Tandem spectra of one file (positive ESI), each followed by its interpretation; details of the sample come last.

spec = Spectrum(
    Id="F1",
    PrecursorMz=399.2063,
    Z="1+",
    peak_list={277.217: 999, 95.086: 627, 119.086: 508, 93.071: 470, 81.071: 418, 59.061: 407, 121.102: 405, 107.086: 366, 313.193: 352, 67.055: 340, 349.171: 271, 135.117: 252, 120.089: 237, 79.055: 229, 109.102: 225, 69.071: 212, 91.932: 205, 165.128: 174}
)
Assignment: By mass alone: 121.102 C9H13+, 119.086 C9H11+, 109.102 C8H13+, 107.086 C8H11+, 95.086 C7H11+, 93.071 C7H9+, 81.071 C6H9+, 79.055 C6H7+, 69.071 C5H9+, 67.055 C5H7+, 59.061 C2H7N2+. Elutes at 180 s.

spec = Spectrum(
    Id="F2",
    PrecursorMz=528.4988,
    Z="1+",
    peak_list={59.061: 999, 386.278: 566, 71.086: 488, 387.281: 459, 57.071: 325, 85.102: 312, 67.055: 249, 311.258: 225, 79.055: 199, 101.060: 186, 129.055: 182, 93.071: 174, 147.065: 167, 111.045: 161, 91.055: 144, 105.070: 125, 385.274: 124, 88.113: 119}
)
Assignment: Likely formula C32H62O4 ([M+NH4]+, ion C32H66NO4+). Likely class: Fatty Acyls. Elutes at 180 s.
Possible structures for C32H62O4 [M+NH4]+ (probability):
  bis(11-methyldodecyl) hexanedioate, CC(C)CCCCCCCCCCOC(=O)CCCCC(=O)OCCCCCCCCCCC(C)C: 14%
  ditridecyl hexanedioate, CCCCCCCCCCCCCOC(=O)CCCCC(=O)OCCCCCCCCCCCCC: 11%
  not listed: 75%
Assigned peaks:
  m/z 57.071 C4H9+
  m/z 67.055 C5H7+
  m/z 71.086 C5H11+
  m/z 79.055 C6H7+
  m/z 85.102 C6H13+
  m/z 91.055 C7H7+
  m/z 93.071 C7H9+
  m/z 101.060 C5H9O2+
  m/z 105.070 C8H9+
  m/z 111.045 C6H7O2+
  m/z 129.055 C6H9O3+
  m/z 147.065 C6H11O4+

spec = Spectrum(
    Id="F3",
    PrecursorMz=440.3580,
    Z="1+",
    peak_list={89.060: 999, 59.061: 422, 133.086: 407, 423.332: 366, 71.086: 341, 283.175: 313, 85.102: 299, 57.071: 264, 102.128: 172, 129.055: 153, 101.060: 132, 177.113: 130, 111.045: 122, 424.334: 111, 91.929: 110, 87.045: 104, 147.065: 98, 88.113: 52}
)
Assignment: [M+NH4]+ of C22H46O7; a weak lead is CCCCCCCCCCOCCOCCOCCOCCOCCOCCO or something close to it. Likely class: Organooxygen compounds. Elutes at 180 s.
Possible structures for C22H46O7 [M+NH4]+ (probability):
  CCCCCCCCCCOCCOCCOCCOCCOCCOCCO: 52%
  CCCCCCCC(C)COCCOCCOCCOCCOCCOCCO: 3%
  not listed: 45%
Assigned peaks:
  m/z 57.071 C4H9+
  m/z 71.086 C5H11+
  m/z 85.102 C6H13+
  m/z 87.045 C4H7O2+
  m/z 89.060 C4H9O2+
  m/z 101.060 C5H9O2+
  m/z 111.045 C6H7O2+
  m/z 129.055 C6H9O3+
  m/z 133.086 C6H13O3+
  m/z 147.065 C6H11O4+
  m/z 177.113 C8H17O4+
  m/z 283.175 C12H27O7+
  m/z 423.332 C22H47O7+ loss of NH3

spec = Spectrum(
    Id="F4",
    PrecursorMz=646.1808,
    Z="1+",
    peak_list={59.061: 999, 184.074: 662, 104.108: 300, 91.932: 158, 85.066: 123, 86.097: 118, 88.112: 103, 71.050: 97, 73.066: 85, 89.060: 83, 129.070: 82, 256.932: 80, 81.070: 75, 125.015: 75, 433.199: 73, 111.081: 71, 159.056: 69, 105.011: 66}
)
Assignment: By mass alone: 129.070 C10H9+, 104.108 C5H14NO+, 89.060 C4H9O2+, 88.112 C5H14N+, 86.097 C5H12N+, 81.070 C6H9+, 71.050 C4H7O+, 59.061 C2H7N2+. Possible markers: 104.108 (choline). Elutes at 180 s.

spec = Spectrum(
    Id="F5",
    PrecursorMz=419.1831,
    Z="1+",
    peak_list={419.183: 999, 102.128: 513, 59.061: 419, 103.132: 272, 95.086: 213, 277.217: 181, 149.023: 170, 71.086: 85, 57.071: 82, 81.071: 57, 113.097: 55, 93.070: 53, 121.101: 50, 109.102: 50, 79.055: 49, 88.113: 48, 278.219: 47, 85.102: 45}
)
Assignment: Tentative composition C24H28NaO5+. Another ion of the same compound would help confirm this. Some main peaks are unassigned, so the spectrum may be mixed. Elutes at 180 s.

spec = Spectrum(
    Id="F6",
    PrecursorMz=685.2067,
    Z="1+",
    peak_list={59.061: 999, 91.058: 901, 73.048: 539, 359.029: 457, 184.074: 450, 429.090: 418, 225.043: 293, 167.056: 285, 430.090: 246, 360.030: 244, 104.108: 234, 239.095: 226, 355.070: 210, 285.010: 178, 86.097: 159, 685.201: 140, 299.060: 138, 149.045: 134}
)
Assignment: Reads as siloxane background ion. Elutes at 181 s.

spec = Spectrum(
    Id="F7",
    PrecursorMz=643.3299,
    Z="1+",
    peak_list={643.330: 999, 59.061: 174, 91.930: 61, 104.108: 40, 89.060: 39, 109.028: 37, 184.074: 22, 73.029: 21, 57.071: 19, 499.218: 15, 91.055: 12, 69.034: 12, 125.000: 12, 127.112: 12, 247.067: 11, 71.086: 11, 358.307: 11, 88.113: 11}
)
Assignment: The ion is C30H52NaO13+. Another ion of the same compound would help confirm this. Elutes at 182 s.

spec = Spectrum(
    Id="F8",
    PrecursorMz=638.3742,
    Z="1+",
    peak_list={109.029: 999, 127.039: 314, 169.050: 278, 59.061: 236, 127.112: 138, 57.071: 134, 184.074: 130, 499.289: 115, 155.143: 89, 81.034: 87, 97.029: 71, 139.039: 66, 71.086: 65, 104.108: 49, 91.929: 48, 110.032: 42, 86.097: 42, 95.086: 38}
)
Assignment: [M+NH4]+ of C30H52O13; a weak lead is CCCCCCCCCCCC(=O)OC1C(OC(C)=O)C(COC(C)=O)OC(OCC(O)C(O)CO)C1OC(=O)CCC or something close to it. Elutes at 182 s.
Possible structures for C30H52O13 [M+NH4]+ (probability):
  CCCCCCCC(=O)OC1C(OCC(O)C(O)CO)OC(COC(C)=O)C(OC(C)=O)C1OC(=O)CCCCCCC: 24%
  CCCCCCCCCCCC(=O)OC1C(OC(C)=O)C(COC(C)=O)OC(OCC(O)C(O)CO)C1OC(=O)CCC: 8%
  CCCCCCCCCC(=O)OC1C(OCC(O)C(O)CO)OC(COC(C)=O)C(OC(C)=O)C1OC(=O)CCCCC (in silico): 4%
  CCCCCCCCCCCCCC(=O)OC1C(OC(C)=O)C(COC(C)=O)OC(OCC(O)C(O)CO)C1OC(C)=O: 3%
  CCCCCCCCCC(=O)OC1C(OC(C)=O)C(COC(C)=O)OC(OCC(O)C(O)CO)C1OC(=O)CCCCC (in silico): 3%
  not listed: 58%
Assigned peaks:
  m/z 57.071 C4H9+
  m/z 71.086 C5H11+
  m/z 81.034 C5H5O+
  m/z 97.029 C5H5O2+
  m/z 109.029 C6H5O2+
  m/z 127.039 C6H7O3+
  m/z 127.112 C8H15O+
  m/z 139.039 C7H7O3+
  m/z 155.143 C10H19O+
  m/z 169.050 C8H9O4+

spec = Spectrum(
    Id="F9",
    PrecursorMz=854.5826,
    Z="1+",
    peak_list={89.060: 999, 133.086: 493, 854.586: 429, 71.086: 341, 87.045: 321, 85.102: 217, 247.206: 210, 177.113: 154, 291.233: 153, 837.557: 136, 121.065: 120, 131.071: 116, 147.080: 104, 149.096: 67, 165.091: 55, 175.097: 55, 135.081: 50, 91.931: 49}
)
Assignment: [M+NH4]+ of C43H80O15; a weak lead is CCCCCCCCCc1ccc(OCCOCCOCCOCCOCCOCCOCCOCCOCCOCCOCCOCCOCCOCCO)cc1 or something close to it. Likely class: Phenol ethers. Elutes at 182 s.
Possible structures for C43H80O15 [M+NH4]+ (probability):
  CCCCCCCCCc1ccc(OCCOCCOCCOCCOCCOCCOCCOCCOCCOCCOCCOCCOCCOCCO)cc1: 33%
  CCC(C)CCC(CC)c1ccc(OCCOCCOCCOCCOCCOCCOCCOCCOCCOCCOCCOCCOCCOCCO)cc1: 6%
  CCCCCCC(C)(C)c1ccc(OCCOCCOCCOCCOCCOCCOCCOCCOCCOCCOCCOCCOCCOCCO)cc1: 4%
  not listed: 57%
Assigned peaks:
  m/z 71.086 C5H11+
  m/z 85.102 C6H13+
  m/z 87.045 C4H7O2+
  m/z 89.060 C4H9O2+
  m/z 121.065 C8H9O+
  m/z 131.071 C6H11O3+
  m/z 133.086 C6H13O3+
  m/z 135.081 C9H11O+
  m/z 147.080 C10H11O+
  m/z 149.096 C10H13O+
  m/z 165.091 C10H13O2+
  m/z 175.097 C8H15O4+
  m/z 177.113 C8H17O4+
  m/z 247.206 C17H27O+
  m/z 291.233 C19H31O2+
  m/z 837.557 C43H81O15+ loss of NH3
  m/z 854.586 precursor

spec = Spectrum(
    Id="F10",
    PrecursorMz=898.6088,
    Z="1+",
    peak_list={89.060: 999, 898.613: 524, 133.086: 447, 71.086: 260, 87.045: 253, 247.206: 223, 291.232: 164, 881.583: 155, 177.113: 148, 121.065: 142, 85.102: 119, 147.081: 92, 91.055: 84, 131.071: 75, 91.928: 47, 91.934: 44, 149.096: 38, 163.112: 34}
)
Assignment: [M+NH4]+ of C45H84O16; a weak lead is CCCCCCCCCc1ccc(OCCOCCOCCOCCOCCOCCOCCOCCOCCOCCOCCOCCOCCOCCOCCO)cc1 or something close to it. Elutes at 182 s.
Possible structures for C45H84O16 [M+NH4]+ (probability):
  CCCCCCCCCc1ccc(OCCOCCOCCOCCOCCOCCOCCOCCOCCOCCOCCOCCOCCOCCOCCO)cc1: 39%
  CCC(C)CCC(CC)c1ccc(OCCOCCOCCOCCOCCOCCOCCOCCOCCOCCOCCOCCOCCOCCOCCO)cc1: 4%
  not listed: 57%
Assigned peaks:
  m/z 71.086 C5H11+
  m/z 85.102 C6H13+
  m/z 87.045 C4H7O2+
  m/z 89.060 C4H9O2+
  m/z 91.055 C7H7+
  m/z 121.065 C8H9O+
  m/z 131.071 C6H11O3+
  m/z 133.086 C6H13O3+
  m/z 147.081 C10H11O+
  m/z 177.113 C8H17O4+
  m/z 247.206 C17H27O+
  m/z 291.232 C19H31O2+
  m/z 881.583 C45H85O16+ loss of NH3
  m/z 898.613 precursor

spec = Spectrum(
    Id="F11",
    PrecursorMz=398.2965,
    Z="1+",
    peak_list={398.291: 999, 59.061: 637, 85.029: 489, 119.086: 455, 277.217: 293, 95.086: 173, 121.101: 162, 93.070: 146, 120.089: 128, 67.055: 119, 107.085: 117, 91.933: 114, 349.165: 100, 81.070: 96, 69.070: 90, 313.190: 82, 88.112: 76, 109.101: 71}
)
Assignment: By mass alone: 121.101 C9H13+, 119.086 C9H11+, 95.086 C7H11+, 93.070 C7H9+, 88.112 C5H14N+, 85.029 C4H5O2+, 81.070 C6H9+, 69.070 C5H9+, 67.055 C5H7+, 59.061 C2H7N2+. Elutes at 183 s.

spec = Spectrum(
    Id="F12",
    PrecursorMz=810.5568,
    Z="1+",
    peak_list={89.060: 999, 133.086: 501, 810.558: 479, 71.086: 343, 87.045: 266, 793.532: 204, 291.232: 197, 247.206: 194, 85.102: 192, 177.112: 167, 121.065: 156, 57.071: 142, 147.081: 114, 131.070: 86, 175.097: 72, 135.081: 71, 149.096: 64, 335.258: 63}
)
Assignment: [M+NH4]+ of C41H76O14; a weak lead is CCCCCCCCCc1ccc(OCCOCCOCCOCCOCCOCCOCCOCCOCCOCCOCCOCCOCCO)cc1 or something close to it. Elutes at 183 s.
Possible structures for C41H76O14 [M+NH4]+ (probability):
  CCCCCCCCCc1ccc(OCCOCCOCCOCCOCCOCCOCCOCCOCCOCCOCCOCCOCCO)cc1: 23%
  CCCCCCC(C)(C)c1ccc(OCCOCCOCCOCCOCCOCCOCCOCCOCCOCCOCCOCCOCCO)cc1: 5%
  CCC(C)CCC(CC)c1ccc(OCCOCCOCCOCCOCCOCCOCCOCCOCCOCCOCCOCCOCCO)cc1: 5%
  CCCCCC(C)(CC)c1ccc(OCCOCCOCCOCCOCCOCCOCCOCCOCCOCCOCCOCCOCCO)cc1: 3%
  not listed: 64%
Assigned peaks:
  m/z 57.071 C4H9+
  m/z 71.086 C5H11+
  m/z 85.102 C6H13+
  m/z 87.045 C4H7O2+
  m/z 89.060 C4H9O2+
  m/z 121.065 C8H9O+
  m/z 131.070 C6H11O3+
  m/z 133.086 C6H13O3+
  m/z 135.081 C9H11O+
  m/z 147.081 C10H11O+
  m/z 149.096 C10H13O+
  m/z 175.097 C8H15O4+
  m/z 177.112 C8H17O4+
  m/z 247.206 C17H27O+
  m/z 291.232 C19H31O2+
  m/z 335.258 C21H35O3+
  m/z 793.532 C41H77O14+ loss of NH3
  m/z 810.558 precursor

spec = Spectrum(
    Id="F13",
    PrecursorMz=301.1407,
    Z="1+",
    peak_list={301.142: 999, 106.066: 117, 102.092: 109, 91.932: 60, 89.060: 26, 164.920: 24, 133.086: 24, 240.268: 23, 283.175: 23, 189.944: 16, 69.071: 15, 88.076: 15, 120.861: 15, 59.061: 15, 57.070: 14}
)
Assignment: By mass alone: 106.066 C7H8N+, 89.060 C4H9O2+, 88.076 C4H10NO+, 69.071 C5H9+, 59.061 C2H7N2+, 57.070 C4H9+. Possible markers: 89.060 (polyethylene glycol unit). Elutes at 184 s.

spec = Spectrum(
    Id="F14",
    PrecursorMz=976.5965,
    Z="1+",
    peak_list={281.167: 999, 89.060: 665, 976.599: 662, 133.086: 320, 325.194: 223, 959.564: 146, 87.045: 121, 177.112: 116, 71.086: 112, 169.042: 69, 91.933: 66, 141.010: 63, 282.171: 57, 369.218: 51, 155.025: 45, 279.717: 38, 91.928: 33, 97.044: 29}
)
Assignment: By mass alone: 89.060 C4H9O2+, 87.045 C4H7O2+, 71.086 C5H11+. Possible markers: 89.060 (polyethylene glycol unit). Elutes at 184 s.

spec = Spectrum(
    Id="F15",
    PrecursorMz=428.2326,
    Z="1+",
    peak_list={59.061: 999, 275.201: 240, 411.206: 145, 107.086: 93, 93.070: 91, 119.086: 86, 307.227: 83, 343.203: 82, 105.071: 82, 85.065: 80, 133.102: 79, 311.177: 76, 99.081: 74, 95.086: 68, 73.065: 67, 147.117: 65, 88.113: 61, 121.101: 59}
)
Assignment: Tentative formulas, best first: C27H30N3O2+, score 0.80. If C27H30N3O2+: main product ions: 411.206 C27H27N2O2+, 311.177 C19H23N2O2+, 147.117 C11H15+, 133.102 C10H13+, 121.101 C9H13+, 119.086 C9H11+, 107.086 C8H11+, 105.071 C8H9+, 99.081 C6H11O+, 95.086 C7H11+, 93.070 C7H9+, 88.113 C5H14N+, 85.065 C5H9O+, 73.065 C4H9O+, 59.061 C2H7N2+. Losses from the precursor: NH3 to 411.206. Elutes at 184 s.

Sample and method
Organism or sample type: Homo sapiens
Acquired on: Q-Exactive
Preparation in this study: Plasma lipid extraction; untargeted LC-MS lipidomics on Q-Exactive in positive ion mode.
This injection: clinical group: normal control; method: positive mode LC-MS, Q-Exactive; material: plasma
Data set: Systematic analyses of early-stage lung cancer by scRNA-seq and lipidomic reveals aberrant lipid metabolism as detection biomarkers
